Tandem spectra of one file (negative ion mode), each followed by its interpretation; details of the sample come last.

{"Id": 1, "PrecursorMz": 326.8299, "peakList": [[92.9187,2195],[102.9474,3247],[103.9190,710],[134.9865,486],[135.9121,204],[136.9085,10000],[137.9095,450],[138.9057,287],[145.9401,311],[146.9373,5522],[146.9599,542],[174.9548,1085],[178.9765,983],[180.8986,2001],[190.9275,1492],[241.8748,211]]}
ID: Reads as inorganic or metal-containing ion. RT = 9.5 min CE 30.

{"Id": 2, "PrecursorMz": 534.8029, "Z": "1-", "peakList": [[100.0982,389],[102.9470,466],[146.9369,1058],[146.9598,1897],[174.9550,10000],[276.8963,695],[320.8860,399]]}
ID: Reads as inorganic or metal-containing ion. RT = 9.5 min CE 30.

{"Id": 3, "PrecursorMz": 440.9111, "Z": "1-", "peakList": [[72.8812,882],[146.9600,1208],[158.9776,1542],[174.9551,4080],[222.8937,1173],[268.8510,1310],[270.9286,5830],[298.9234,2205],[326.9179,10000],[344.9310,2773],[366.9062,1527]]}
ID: Reads as inorganic or metal-containing ion. RT = 9.0 min CE 30.

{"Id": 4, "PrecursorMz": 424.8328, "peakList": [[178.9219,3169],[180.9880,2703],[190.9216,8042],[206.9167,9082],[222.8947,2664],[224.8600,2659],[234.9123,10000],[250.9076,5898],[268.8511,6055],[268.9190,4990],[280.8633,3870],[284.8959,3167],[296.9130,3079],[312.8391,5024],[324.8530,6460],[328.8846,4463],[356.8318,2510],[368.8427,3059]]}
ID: Reads as inorganic or metal-containing ion. The spectrum may be mixed. RT = 10.0 min CE 30.

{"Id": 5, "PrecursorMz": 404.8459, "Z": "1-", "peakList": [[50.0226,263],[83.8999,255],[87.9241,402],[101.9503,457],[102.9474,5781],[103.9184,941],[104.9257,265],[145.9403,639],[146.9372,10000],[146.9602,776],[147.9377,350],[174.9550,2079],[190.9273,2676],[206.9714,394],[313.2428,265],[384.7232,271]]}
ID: Reads as inorganic or metal-containing ion. RT = 9.6 min CE 30.

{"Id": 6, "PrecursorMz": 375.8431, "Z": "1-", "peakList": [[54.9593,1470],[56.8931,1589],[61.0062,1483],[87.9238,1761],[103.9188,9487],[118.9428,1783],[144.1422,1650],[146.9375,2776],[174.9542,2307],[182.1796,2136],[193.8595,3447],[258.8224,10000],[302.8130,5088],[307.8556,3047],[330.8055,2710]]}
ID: Reads as inorganic or metal-containing ion. RT = 9.9 min CE 30.

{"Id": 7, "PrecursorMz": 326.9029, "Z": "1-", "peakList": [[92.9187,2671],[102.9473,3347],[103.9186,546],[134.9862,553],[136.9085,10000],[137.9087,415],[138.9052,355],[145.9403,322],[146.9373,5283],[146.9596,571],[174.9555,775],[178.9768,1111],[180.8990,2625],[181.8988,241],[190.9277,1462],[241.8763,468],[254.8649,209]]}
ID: Reads as inorganic or metal-containing ion. RT = 9.5 min CE 30.

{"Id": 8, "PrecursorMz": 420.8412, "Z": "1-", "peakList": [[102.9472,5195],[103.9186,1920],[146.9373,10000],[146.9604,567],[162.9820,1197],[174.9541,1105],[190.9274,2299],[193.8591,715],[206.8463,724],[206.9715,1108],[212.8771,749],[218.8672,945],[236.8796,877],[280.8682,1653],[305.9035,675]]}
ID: Reads as inorganic or metal-containing ion. RT = 8.8 min CE 30.

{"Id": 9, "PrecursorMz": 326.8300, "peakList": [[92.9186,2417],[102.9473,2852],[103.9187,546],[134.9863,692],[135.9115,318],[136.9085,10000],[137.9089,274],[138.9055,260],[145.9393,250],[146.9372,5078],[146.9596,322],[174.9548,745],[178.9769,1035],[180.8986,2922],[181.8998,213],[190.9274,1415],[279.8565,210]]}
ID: Reads as inorganic or metal-containing ion. The spectrum may be mixed. RT = 9.9 min CE 30.

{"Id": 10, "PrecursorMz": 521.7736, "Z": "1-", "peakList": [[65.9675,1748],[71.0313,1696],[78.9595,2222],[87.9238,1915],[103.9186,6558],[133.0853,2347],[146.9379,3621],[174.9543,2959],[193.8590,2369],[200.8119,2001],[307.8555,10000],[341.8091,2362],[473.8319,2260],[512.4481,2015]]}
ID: Reads as inorganic or metal-containing ion. RT = 9.5 min CE 30.

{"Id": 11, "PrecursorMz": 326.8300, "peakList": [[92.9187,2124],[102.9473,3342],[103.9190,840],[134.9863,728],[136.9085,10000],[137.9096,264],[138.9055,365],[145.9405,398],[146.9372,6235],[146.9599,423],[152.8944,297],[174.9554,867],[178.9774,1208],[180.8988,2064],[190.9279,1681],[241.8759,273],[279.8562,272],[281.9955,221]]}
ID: Reads as inorganic or metal-containing ion. The spectrum may be mixed. RT = 8.9 min CE 30.

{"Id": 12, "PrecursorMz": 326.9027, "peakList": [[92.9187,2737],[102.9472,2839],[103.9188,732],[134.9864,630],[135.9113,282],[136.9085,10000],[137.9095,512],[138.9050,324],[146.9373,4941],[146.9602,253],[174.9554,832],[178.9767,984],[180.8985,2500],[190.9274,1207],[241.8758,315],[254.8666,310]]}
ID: Reads as inorganic or metal-containing ion. The spectrum may be mixed. RT = 10.1 min CE 30.

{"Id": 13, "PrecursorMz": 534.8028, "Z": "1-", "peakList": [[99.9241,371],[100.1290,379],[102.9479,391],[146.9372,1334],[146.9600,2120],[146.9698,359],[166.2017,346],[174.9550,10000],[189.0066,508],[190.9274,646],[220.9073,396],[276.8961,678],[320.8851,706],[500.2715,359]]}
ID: Reads as inorganic or metal-containing ion. RT = 10.0 min CE 30.

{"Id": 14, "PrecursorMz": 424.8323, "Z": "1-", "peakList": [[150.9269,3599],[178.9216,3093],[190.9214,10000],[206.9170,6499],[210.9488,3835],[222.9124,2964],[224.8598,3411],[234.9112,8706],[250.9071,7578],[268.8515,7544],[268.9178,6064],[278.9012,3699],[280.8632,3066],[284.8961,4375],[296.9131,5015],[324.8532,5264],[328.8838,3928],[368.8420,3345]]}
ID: Reads as inorganic or metal-containing ion. The spectrum may be mixed. RT = 9.3 min CE 30.

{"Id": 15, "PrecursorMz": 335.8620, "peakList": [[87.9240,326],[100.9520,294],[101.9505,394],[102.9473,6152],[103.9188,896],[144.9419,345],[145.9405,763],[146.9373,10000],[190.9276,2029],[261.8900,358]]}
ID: Reads as inorganic or metal-containing ion. RT = 10.1 min CE 30.

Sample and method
Species named by the depositors: Reticulitermes speratus
MS platform: Q Exactive
Sample: organism: Reticulitermes speratus; sex: male; tissue: Primary king midgut content; isolate: PKMC_MT552
Accession: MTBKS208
